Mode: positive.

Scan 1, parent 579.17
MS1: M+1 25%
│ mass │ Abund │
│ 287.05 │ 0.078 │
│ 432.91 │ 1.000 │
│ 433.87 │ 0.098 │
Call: Composition C27H31O14+; not identified further. A better scan would help confirm this. RT = 2196 s Energy setting: 35.

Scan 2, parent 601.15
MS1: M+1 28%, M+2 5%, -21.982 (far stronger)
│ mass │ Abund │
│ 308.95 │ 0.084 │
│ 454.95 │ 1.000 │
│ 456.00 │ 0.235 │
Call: Composition C27H30NaO14+; not identified further. Another ion of the same compound would help confirm this. RT = 2199 s Energy setting: 35.

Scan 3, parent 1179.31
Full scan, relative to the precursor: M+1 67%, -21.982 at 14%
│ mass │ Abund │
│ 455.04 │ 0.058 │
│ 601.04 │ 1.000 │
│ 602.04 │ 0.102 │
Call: Composition C54H60NaO28+; not identified further. Another ion of the same compound would help confirm this. RT = 2200 s Energy setting: 35.

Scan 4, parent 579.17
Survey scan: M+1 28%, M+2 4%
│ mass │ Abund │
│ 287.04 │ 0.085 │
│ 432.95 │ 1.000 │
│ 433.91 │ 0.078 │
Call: Composition C27H31O14+; not identified further. A better scan would help confirm this. RT = 2201 s Energy setting: 35.

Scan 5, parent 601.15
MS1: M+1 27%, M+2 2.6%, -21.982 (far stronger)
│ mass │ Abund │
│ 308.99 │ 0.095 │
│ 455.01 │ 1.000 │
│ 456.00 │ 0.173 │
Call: Composition C27H30NaO14+; not identified further. Another ion of the same compound would help confirm this. RT = 2205 s Energy setting: 35.

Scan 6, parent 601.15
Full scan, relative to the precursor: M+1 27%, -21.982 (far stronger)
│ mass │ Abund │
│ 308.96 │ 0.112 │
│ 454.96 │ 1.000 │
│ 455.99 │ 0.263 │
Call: Composition C27H30NaO14+; not identified further. Another ion of the same compound would help confirm this. RT = 2211 s Energy setting: 35.

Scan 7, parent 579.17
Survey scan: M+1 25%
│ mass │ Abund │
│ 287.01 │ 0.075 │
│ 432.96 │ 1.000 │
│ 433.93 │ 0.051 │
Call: Composition C27H31O14+; not identified further. A better scan would help confirm this. RT = 2213 s Energy setting: 35.

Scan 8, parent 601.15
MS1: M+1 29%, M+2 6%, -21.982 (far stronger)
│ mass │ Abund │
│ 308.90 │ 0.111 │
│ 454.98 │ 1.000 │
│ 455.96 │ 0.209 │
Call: Composition C27H30NaO14+; not identified further. Another ion of the same compound would help confirm this. RT = 2222 s Energy setting: 35.

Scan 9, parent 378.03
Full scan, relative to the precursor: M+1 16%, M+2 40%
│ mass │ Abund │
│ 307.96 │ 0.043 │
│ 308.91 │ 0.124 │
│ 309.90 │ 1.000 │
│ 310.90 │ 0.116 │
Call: Tentative composition C15H17Cl3N3O2+. What was isolated is the M+2 isotope of that ion. RT = 2226 s Energy setting: 35.

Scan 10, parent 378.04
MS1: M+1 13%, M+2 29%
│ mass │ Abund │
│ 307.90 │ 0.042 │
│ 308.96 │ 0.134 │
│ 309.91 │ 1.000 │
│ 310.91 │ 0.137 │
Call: Tentative composition C15H17Cl3N3O2+. What was isolated is the M+2 isotope of that ion. RT = 2234 s Energy setting: 35.

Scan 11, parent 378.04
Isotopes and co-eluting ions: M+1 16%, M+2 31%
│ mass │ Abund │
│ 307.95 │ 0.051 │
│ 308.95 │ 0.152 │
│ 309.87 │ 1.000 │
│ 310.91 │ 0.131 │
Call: Tentative composition C15H17Cl3N3O2+. What was isolated is the M+2 isotope of that ion. RT = 2240 s Energy setting: 35.

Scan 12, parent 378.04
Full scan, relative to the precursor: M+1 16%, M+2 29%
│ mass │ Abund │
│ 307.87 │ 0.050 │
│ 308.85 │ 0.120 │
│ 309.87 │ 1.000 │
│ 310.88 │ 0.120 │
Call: Tentative composition C15H17Cl3N3O2+. What was isolated is the M+2 isotope of that ion. RT = 2246 s Energy setting: 35.

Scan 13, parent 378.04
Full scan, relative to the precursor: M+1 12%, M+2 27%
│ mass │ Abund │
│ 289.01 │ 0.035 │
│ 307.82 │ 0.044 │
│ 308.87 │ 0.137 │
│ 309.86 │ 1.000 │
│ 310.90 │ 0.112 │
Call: Tentative composition C15H17Cl3N3O2+. What was isolated is the M+2 isotope of that ion. RT = 2282 s Energy setting: 35.

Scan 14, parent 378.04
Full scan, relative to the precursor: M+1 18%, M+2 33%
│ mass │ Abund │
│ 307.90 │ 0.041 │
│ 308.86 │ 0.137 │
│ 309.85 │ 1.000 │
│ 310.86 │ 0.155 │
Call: Tentative composition C15H17Cl3N3O2+. What was isolated is the M+2 isotope of that ion. RT = 2288 s Energy setting: 35.

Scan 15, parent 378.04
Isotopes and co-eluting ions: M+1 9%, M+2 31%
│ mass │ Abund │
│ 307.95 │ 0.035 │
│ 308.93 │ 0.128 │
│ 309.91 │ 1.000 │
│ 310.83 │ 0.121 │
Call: Tentative composition C15H17Cl3N3O2+. What was isolated is the M+2 isotope of that ion. RT = 2300 s Energy setting: 35.

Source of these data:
Species named by the depositors: Lotus japonicus
Instrument: LTQ-FT (Thermo Fisher Scientific)
Sample: tissue: leaf; ecotype: MG-20; organism: Lotus japonicus
Study: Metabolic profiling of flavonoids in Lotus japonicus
